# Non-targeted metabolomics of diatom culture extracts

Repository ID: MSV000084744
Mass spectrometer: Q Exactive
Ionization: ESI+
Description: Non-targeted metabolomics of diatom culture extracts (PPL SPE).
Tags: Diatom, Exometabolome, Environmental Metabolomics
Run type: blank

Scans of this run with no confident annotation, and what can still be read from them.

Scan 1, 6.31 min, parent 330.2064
330.2065:1000 precursor
102.0918:185 C5H12NO+
135.0806:184 C9H11O+ (C11H17NO2 lost)
84.0814:88 C5H10N+
267.1380:80 C18H19O2+ (C2H9NO lost)
107.0497:19 C7H7O+
Interpretation: [M+H]+ of C20H27NO3; a weak lead is CN(C)CC(O)COc1ccc(C(C)(C)c2ccc(O)cc2)cc1 or something close to it.
Candidates for C20H27NO3 [M+H]+, with the chance of each: CN(C)CC(O)COc1ccc(C(C)(C)c2ccc(O)cc2)cc1: 35% | CCNCC(O)COc1ccc(C(C)(C)c2ccc(O)cc2)cc1 (in silico): 7% | none of these: 58%

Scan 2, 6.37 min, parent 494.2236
331.1389:1000
185.0810:939 C9H13O4+
203.0915:655 C9H15O5+
111.0444:428 C6H7O2+
129.0547:289 C6H9O3+
313.1281:247
101.0602:194 C5H9O2+
147.0651:92 C6H11O4+
83.0498:59 C5H7O+
89.0603:58 C4H9O2+
87.0447:47 C4H7O2+
Interpretation: Ion formula C21H36NO12+; adduct and structure open.

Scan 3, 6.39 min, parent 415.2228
415.2231:1000 precursor
234.1125:288 C13H16NO3+ (C10H15NO2 lost)
173.0962:184 C12H13O+
88.0763:118 C4H10NO+
161.0962:35 C11H13O+
135.0807:34 C9H11O+
397.2128:34 C23H29N2O4+ (H2O lost)
147.0801:19 C10H11O+
100.0400:12 C4H6NO2+
Interpretation: C23H31N2O5+; most likely C23H30N2O5 as [M+H]+. No structure assigned.

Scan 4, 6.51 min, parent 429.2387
429.2388:1000 precursor
234.1124:172 C13H16NO3+ (C11H17NO2 lost)
173.0963:136 C12H13O+
102.0919:132 C5H12NO+
84.0814:60 C5H10N+
411.2274:45
161.0963:23 C11H13O+
135.0807:22 C9H11O+
100.0397:19 C4H6NO2+
147.0806:17 C10H11O+
313.3012:10
145.0652:9 C10H9O+
313.2647:9 C21H33N2+ (C3O5 lost)
91.1127:7
Interpretation: C24H33N2O5+; most likely C24H32N2O5 as [M+H]+. No structure assigned.

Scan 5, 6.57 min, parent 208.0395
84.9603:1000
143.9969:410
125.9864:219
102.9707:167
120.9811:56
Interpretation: Likely calcium adduct ion: CaC7H10N3O2+.

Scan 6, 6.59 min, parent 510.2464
510.2465:1000 precursor
183.0990:166
139.0728:131
234.1126:70 C13H16NO3+
165.0886:62 C6H9N6+
492.2356:50
173.0965:46 C12H13O+
127.0728:34
151.0726:27
140.0805:16
161.0957:14
135.0811:13 C9H11O+
100.0401:9 C4H6NO2+
147.0811:8 C10H11O+
Interpretation: Best ion formula, uncertain: C25H32N7O5+.
Candidates for C25H31N7O5 [M+H]+, with the chance of each: CC(C)(c1ccc(OCC(O)CNc2nc(N)nc(N)n2)cc1)c1ccc(OCC2CNC(=O)O2)cc1 (in silico): 19% | none of these: 81%

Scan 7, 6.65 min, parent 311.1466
123.0420:1000 C5H8NaO2+ (C9H16O4 lost)
181.0837:799 C8H14NaO3+ (C6H10O3 lost)
311.1461:796 precursor
294.2068:754
234.1126:396
137.0578:338 C6H10NaO2+ (C8H14O4 lost)
237.1101:295 C11H18NaO4+ (C3H6O2 lost)
121.0628:236 C6H10NaO+ (C8H14O5 lost)
123.0810:127 C8H11O+ (C6H13NaO5 lost)
230.1468:124
163.0728:102 C8H12NaO2+ (C6H12O4 lost)
165.0524:78 C7H10NaO3+ (C7H14O3 lost)
164.0807:78
179.0675:70 C8H12NaO3+ (C6H12O3 lost)
Interpretation: Best ion formula, uncertain: C14H24NaO6+. This spectrum alone may not be enough to confirm it.

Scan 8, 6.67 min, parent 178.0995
178.0995:1000 precursor
97.1017:633 C7H13+ (CH4ClNO lost)
83.0861:406 C6H11+ (C2H6ClNO lost)
119.0494:321
125.0964:315
107.0859:94
91.0546:84
142.1230:83 C8H16NO+ (HCl lost)
100.1127:81 C6H14N+ (C2H3ClO lost)
86.0607:76 C4H8NO+ (C4H9Cl lost)
100.0761:72 C5H10NO+ (C3H7Cl lost)
88.0223:39
79.0549:36 C6H7+ (C2H10ClNO lost)
81.0705:28 C6H9+ (C2H8ClNO lost)
Interpretation: [M+H]+ of C8H16ClNO; best candidate, uncertain: 8-chlorooctanamide, NC(=O)CCCCCCCCl. Class: Fatty Acyls.
Candidates for C8H16ClNO [M+H]+, with the chance of each: 8-chlorooctanamide, NC(=O)CCCCCCCCl: 63% | none of these: 37%

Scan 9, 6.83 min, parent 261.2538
216.1959:1000 C12H26NO2+ (C2H7N lost)
163.1483:462
181.1591:429
198.1853:429 C12H24NO+ (C2H9NO lost)
220.0809:320
199.1693:117
81.0707:84 C6H9+ (C8H24N2O2 lost)
107.0858:84 C8H11+ (C6H22N2O2 lost)
229.0867:75
97.1018:71 C7H13+ (C7H20N2O2 lost)
216.2160:62
121.1015:55 C9H13+ (C5H20N2O2 lost)
83.0863:53 C6H11+ (C8H22N2O2 lost)
97.0655:51 C6H9O+ (C8H24N2O lost)
Interpretation: Best ion formula, uncertain: C14H33N2O2+.

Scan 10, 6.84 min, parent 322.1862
157.0498:1000 C7H9O4+ (C7H19NO3 lost)
203.0914:248 C9H15O5+ (C5H13NO2 lost)
97.0653:185 C6H9O+
111.0809:182 C7H11O+
82.9454:92
133.0495:56 C5H9O4+ (C9H19NO3 lost)
281.0985:55
101.0597:48 C5H9O2+
106.9412:46
154.8292:42
Interpretation: C14H28NO7+; most likely C14H24O7 as [M+NH4]+. No structure assigned.

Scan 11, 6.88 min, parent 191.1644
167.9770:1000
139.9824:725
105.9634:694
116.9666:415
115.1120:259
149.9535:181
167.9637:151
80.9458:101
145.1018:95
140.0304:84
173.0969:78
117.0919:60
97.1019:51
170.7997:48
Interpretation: Best ion formula, uncertain: C10H23O3+. This spectrum alone may not be enough to confirm it. Some main peaks are unassigned, so the spectrum may be mixed.

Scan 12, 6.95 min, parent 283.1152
283.1153:1000 precursor
201.1122:547 C10H17O4+ (C2H3NaO2 lost)
127.0756:118 C7H11O2+ (C5H9NaO4 lost)
141.0911:55 C8H13O2+ (C4H7NaO4 lost)
159.1018:24 C8H15O3+ (C4H5NaO3 lost)
Interpretation: Best ion formula, uncertain: C12H20NaO6+.
Candidates for C12H20O6 [M+Na]+, with the chance of each: COC1(C)CC(OC(C)=O)OC(C)C1OC(C)=O: 10% | 2,2-bis(acetyloxymethyl)butyl acetate, CCC(COC(C)=O)(COC(C)=O)COC(C)=O: 7% | none of these: 83%

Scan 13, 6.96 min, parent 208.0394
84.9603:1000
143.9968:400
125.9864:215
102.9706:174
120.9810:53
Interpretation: Likely calcium adduct ion: CaC7H10N3O2+.

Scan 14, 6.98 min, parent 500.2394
173.0923:1000 C7H13N2O3+
500.2393:673 precursor
482.2287:488
234.1125:263 C13H16NO3+
129.0661:158 C5H9N2O2+
Interpretation: Best ion formula, uncertain: C26H34N3O7+. Class: Benzene and substituted derivatives.

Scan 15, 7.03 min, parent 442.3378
117.0913:1000 C6H13O2+
175.1330:400 C9H19O3+
425.3112:159 C21H45O8+ (NH3 lost)
233.1748:140 C12H25O4+
115.0757:78 C6H11O2+
251.1854:59 C12H27O5+ (C9H21NO3 lost)
Interpretation: [M+NH4]+ of C21H44O8, probably PPG (7), CC(O)COC(C)COC(C)COC(C)COC(C)COC(C)COC(C)CO.
Candidates for C21H44O8 [M+NH4]+, with the chance of each: PPG (7), CC(O)COC(C)COC(C)COC(C)COC(C)COC(C)COC(C)CO: 76% | CC(O)COCC(C)OCC(C)OCC(C)OCC(C)OCC(C)OCC(C)O: 4% | none of these: 20%
